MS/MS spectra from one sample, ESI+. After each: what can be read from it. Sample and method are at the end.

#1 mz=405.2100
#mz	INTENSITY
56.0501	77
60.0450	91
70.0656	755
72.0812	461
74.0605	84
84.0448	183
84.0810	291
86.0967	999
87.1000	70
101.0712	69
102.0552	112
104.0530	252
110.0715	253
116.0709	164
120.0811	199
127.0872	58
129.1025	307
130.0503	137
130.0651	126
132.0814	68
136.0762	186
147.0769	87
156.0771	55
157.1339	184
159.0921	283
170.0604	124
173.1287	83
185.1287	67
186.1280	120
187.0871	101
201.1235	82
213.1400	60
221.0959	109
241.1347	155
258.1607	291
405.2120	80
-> Fragments with one fitting formula: 173.1287 C8H17N2O2+, 159.0921 C10H11N2+, 157.1339 C8H17N2O+, 156.0771 C6H10N3O2+, 147.0769 C5H11N2O3+, 136.0762 C8H10NO+, 132.0814 C9H10N+, 130.0651 C9H8N+, 130.0503 C5H8NO3+, 127.0872 C6H11N2O+, 120.0811 C8H10N+, 116.0709 C5H10NO2+, 110.0715 C5H8N3+, 102.0552 C4H8NO2+, 101.0712 C4H9N2O+, 86.0967 C5H12N+, 84.0810 C5H10N+, 84.0448 C4H6NO+, 74.0605 C3H8NO+, 72.0812 C4H10N+, 70.0656 C4H8N+, 60.0450 C2H6NO+, 56.0501 C3H6N+. Elutes at 140 s.

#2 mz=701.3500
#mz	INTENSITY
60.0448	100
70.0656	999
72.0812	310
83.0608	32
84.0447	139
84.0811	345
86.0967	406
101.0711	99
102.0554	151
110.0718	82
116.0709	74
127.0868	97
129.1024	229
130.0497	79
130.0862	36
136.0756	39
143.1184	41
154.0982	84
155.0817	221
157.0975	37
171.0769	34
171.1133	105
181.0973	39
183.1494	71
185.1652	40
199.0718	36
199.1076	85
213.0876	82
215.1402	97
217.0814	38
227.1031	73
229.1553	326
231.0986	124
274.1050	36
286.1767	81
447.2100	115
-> Formula candidates: C40H47F2N4O5+ (100% of fragment height). Top candidate: [M+H]+ of C40H46F2N4O5. Under C40H47F2N4O5+: assigned ions: 229.1553 C11H21N2O3+, 215.1402 C10H19N2O3+, 199.1076 C9H15N2O3+, 183.1494 C10H19N2O+, 171.1133 C8H15N2O2+, 155.0817 C7H11N2O2+, 143.1184 C7H15N2O+, 130.0497 C5H8NO3+, 127.0868 C6H11N2O+, 116.0709 C5H10NO2+, 102.0554 C4H8NO2+, 101.0711 C4H9N2O+, 86.0967 C5H12N+, 84.0811 C5H10N+, 84.0447 C4H6NO+, 72.0812 C4H10N+, 70.0656 C4H8N+, 60.0448 C2H6NO+. Elutes at 138 s.

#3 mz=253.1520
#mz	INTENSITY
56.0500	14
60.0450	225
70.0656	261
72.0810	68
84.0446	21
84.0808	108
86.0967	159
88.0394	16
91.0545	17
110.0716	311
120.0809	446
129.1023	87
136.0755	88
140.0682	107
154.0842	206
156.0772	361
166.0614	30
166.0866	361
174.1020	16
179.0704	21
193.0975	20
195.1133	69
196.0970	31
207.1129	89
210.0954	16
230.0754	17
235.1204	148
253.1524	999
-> C11H22N2NaO3+; most likely C11H22N2O3 as [M+Na]+. No structure assigned. Class: Carboxylic acids and derivatives. Elutes at 58 s.
Assigned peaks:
60.0450: C2H6NO+
70.0656: C4H8N+
72.0810: C4H10N+
84.0446: C4H6NO+
84.0808: C5H10N+
86.0967: C5H12N+
120.0809: C8H10N+
136.0755: C8H10NO+
140.0682: C5H11NNaO2+
154.0842: C6H13NNaO2+
166.0866: C9H12NO2+
253.1524: precursor

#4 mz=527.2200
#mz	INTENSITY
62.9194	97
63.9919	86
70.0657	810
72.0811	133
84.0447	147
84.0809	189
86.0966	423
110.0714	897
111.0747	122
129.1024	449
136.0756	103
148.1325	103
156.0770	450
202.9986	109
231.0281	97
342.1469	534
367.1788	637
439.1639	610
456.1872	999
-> Fragments with one fitting formula: 156.0770 C6H10N3O2+, 110.0714 C5H8N3+, 86.0966 C5H12N+, 84.0809 C5H10N+, 84.0447 C4H6NO+, 72.0811 C4H10N+, 70.0657 C4H8N+. Elutes at 50 s.

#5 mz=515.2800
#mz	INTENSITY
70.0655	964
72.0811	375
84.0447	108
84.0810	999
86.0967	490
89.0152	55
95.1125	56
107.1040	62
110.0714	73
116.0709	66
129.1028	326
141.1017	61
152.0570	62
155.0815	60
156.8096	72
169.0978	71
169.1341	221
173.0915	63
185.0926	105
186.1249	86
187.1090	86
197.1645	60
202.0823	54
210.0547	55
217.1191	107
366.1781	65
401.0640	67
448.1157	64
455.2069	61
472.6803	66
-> Fragments with one fitting formula: 169.1341 C9H17N2O+, 169.0978 C8H13N2O2+, 116.0709 C5H10NO2+, 110.0714 C5H8N3+, 86.0967 C5H12N+, 84.0810 C5H10N+, 84.0447 C4H6NO+, 72.0811 C4H10N+, 70.0655 C4H8N+. Elutes at 101 s.

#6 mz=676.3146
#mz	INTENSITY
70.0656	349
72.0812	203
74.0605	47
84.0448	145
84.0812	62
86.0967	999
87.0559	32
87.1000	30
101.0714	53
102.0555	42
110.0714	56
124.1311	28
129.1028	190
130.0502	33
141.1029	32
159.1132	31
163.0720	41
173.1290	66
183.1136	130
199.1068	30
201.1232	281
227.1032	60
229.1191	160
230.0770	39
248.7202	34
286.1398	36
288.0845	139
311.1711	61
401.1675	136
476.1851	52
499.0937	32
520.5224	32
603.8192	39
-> Fragments with one fitting formula: 173.1290 C8H17N2O2+, 110.0714 C5H8N3+, 101.0714 C4H9N2O+, 86.0967 C5H12N+, 84.0812 C5H10N+, 84.0448 C4H6NO+, 72.0812 C4H10N+, 70.0656 C4H8N+. Elutes at 124 s.

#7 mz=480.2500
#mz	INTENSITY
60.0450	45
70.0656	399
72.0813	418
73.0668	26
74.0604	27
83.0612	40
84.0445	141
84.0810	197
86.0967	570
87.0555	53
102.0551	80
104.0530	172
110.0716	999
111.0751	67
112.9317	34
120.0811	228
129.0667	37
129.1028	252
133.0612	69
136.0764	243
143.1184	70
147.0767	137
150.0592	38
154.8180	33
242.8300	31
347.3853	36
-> Fragments with one fitting formula: 147.0767 C5H11N2O3+, 143.1184 C7H15N2O+, 136.0764 C8H10NO+, 120.0811 C8H10N+, 110.0716 C5H8N3+, 102.0551 C4H8NO2+, 87.0555 C3H7N2O+, 86.0967 C5H12N+, 84.0810 C5H10N+, 84.0445 C4H6NO+, 72.0813 C4H10N+, 70.0656 C4H8N+. Formula candidates: C27H34N3O5+ (89% of fragment height). Elutes at 110 s.

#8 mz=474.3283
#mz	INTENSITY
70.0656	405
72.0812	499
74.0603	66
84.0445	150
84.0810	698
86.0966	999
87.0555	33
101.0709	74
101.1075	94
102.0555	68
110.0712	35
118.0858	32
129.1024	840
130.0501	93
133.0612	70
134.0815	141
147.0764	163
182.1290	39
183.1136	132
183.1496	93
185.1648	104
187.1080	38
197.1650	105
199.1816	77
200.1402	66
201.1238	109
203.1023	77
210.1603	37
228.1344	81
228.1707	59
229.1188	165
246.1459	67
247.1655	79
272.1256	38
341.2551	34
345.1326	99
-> Tentative composition C22H44N5O6+. Elutes at 61 s.
Assigned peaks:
70.0656: C4H8N+
72.0812: C4H10N+
74.0603: C3H8NO+
84.0445: C4H6NO+
84.0810: C5H10N+
86.0966: C5H12N+
101.0709: C4H9N2O+
101.1075: C5H13N2+
102.0555: C4H8NO2+
130.0501: C5H8NO3+
133.0612: C4H9N2O3+
134.0815: C5H12NO3+
147.0764: C5H11N2O3+
183.1136: C9H15N2O2+
183.1496: C10H19N2O+
185.1648: C10H21N2O+
197.1650: C11H21N2O+
199.1816: C11H23N2O+
200.1402: C9H18N3O2+
201.1238: C9H17N2O3+
203.1023: C8H15N2O4+
228.1344: C10H18N3O3+
228.1707: C11H22N3O2+
229.1188: C10H17N2O4+
246.1459: C10H20N3O4+
247.1655: C11H23N2O4+

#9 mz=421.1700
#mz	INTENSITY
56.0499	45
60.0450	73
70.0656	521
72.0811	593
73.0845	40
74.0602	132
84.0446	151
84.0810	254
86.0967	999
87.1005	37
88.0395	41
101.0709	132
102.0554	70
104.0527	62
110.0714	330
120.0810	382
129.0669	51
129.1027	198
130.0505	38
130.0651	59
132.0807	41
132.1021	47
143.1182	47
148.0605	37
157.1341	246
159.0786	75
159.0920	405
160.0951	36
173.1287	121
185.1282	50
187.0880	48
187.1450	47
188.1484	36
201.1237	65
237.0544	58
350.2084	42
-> Fragments with one fitting formula: 173.1287 C8H17N2O2+, 159.0920 C10H11N2+, 157.1341 C8H17N2O+, 130.0651 C9H8N+, 120.0810 C8H10N+, 110.0714 C5H8N3+, 102.0554 C4H8NO2+, 101.0709 C4H9N2O+, 86.0967 C5H12N+, 84.0810 C5H10N+, 84.0446 C4H6NO+, 74.0602 C3H8NO+, 72.0811 C4H10N+, 70.0656 C4H8N+, 60.0450 C2H6NO+. Formula candidates: C23H25N4O2S+ (94% of fragment height). Elutes at 66 s.

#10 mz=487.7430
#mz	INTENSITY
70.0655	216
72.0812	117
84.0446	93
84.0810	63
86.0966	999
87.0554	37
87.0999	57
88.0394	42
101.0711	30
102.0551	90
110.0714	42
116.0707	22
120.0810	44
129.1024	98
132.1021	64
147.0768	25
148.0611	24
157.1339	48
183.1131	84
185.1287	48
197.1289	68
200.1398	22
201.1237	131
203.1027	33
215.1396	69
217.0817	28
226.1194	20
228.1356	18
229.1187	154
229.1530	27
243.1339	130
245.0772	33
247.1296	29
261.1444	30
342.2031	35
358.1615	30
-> Fragments with one fitting formula: 132.1021 C6H14NO2+, 102.0551 C4H8NO2+, 86.0966 C5H12N+, 84.0810 C5H10N+, 84.0446 C4H6NO+, 72.0812 C4H10N+, 70.0655 C4H8N+. Elutes at 150 s.

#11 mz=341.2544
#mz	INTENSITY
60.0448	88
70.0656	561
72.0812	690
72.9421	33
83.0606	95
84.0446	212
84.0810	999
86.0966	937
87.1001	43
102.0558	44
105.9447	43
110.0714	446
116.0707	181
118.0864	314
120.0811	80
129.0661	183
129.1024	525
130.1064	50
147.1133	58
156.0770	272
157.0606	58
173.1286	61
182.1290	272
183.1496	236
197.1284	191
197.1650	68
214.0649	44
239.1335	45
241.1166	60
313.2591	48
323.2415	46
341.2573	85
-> Tentative composition C17H33N4O3+. Elutes at 100 s.
Assigned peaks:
60.0448: C2H6NO+
70.0656: C4H8N+
72.0812: C4H10N+
83.0606: C4H7N2+
84.0446: C4H6NO+
84.0810: C5H10N+
86.0966: C5H12N+
102.0558: C4H8NO2+
110.0714: C5H8N3+
116.0707: C5H10NO2+
118.0864: C5H12NO2+
120.0811: C8H10N+
129.0661: C5H9N2O2+
147.1133: C6H15N2O2+
156.0770: C6H10N3O2+
157.0606: C6H9N2O3+
173.1286: C8H17N2O2+
182.1290: C9H16N3O+
183.1496: C10H19N2O+
197.1284: C10H17N2O2+
197.1650: C11H21N2O+
313.2591: C16H33N4O2+
341.2573: precursor

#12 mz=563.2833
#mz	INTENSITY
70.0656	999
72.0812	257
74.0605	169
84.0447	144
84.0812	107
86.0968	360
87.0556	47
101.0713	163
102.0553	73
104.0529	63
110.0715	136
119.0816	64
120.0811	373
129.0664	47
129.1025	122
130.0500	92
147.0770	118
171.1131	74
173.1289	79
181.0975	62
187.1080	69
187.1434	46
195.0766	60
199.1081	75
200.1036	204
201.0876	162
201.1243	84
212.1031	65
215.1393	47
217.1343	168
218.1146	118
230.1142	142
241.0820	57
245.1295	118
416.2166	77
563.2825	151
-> Fragments with one fitting formula: 173.1289 C8H17N2O2+, 171.1131 C8H15N2O2+, 147.0770 C5H11N2O3+, 130.0500 C5H8NO3+, 120.0811 C8H10N+, 119.0816 C4H11N2O2+, 110.0715 C5H8N3+, 102.0553 C4H8NO2+, 101.0713 C4H9N2O+, 86.0968 C5H12N+, 84.0812 C5H10N+, 84.0447 C4H6NO+, 74.0605 C3H8NO+, 72.0812 C4H10N+, 70.0656 C4H8N+. Formula candidates: C26H39N6O8+ (100% of fragment height). Elutes at 133 s.

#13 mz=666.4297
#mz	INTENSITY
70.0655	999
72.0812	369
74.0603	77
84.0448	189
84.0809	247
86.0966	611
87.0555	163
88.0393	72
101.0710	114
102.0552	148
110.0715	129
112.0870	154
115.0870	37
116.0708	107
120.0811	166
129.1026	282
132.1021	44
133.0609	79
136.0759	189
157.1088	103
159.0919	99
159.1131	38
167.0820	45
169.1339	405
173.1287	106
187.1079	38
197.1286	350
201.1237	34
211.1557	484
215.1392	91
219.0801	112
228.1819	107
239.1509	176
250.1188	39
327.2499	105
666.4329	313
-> Fragments with one fitting formula: 173.1287 C8H17N2O2+, 169.1339 C9H17N2O+, 159.0919 C10H11N2+, 157.1088 C6H13N4O+, 136.0759 C8H10NO+, 120.0811 C8H10N+, 116.0708 C5H10NO2+, 112.0870 C5H10N3+, 110.0715 C5H8N3+, 102.0552 C4H8NO2+, 101.0710 C4H9N2O+, 88.0393 C3H6NO2+, 87.0555 C3H7N2O+, 86.0966 C5H12N+, 84.0809 C5H10N+, 84.0448 C4H6NO+, 74.0603 C3H8NO+, 72.0812 C4H10N+, 70.0655 C4H8N+. Elutes at 152 s.

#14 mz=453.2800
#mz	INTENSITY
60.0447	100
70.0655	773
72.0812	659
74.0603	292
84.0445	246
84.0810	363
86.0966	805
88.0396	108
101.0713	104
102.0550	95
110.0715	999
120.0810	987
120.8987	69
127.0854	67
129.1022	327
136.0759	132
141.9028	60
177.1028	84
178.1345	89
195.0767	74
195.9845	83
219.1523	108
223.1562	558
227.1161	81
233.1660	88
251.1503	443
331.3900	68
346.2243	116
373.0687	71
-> Fragments with one fitting formula: 136.0759 C8H10NO+, 120.0810 C8H10N+, 110.0715 C5H8N3+, 102.0550 C4H8NO2+, 101.0713 C4H9N2O+, 88.0396 C3H6NO2+, 86.0966 C5H12N+, 84.0810 C5H10N+, 84.0445 C4H6NO+, 74.0603 C3H8NO+, 72.0812 C4H10N+, 70.0655 C4H8N+, 60.0447 C2H6NO+. Elutes at 85 s.

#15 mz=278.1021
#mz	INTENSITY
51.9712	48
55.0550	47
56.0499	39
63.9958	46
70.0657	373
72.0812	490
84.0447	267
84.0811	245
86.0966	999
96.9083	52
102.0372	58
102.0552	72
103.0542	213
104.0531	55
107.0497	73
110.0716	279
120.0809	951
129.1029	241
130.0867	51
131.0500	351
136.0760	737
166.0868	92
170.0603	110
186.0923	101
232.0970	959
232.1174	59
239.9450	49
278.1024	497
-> The ion is C14H16NO5+. Class: Carboxylic acids and derivatives. Elutes at 79 s.
Assigned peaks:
55.0550: C4H7+
70.0657: C4H8N+
72.0812: C4H10N+
84.0447: C4H6NO+
84.0811: C5H10N+
102.0552: C4H8NO2+
103.0542: C8H7+
107.0497: C7H7O+
120.0809: C8H10N+
130.0867: C6H12NO2+
131.0500: C9H7O+
136.0760: C8H10NO+
166.0868: C9H12NO2+
170.0603: C11H8NO+
186.0923: C12H12NO+
232.0970: C13H14NO3+
278.1024: precursor

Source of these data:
Organism or sample type: Mus musculus
Instrument: Q Exactive
Preparation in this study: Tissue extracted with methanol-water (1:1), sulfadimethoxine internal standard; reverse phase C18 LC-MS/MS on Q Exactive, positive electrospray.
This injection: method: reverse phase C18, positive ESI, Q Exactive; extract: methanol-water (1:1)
Title: ABX 3D Mouse Plates 1-16
Repository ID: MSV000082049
